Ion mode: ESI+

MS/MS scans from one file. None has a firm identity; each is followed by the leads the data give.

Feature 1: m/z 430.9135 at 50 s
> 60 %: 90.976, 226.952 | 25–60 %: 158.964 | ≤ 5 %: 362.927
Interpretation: Reads as inorganic or metal-containing ion.

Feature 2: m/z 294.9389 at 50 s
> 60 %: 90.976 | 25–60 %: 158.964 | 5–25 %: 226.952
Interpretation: Reads as inorganic or metal-containing ion.

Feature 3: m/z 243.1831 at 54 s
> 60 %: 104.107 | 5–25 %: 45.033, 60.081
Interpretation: Small ions: 104.107 C5H14NO+, 60.081 C3H10N+. Commonly read as 104.107 (choline), though other structures fit.
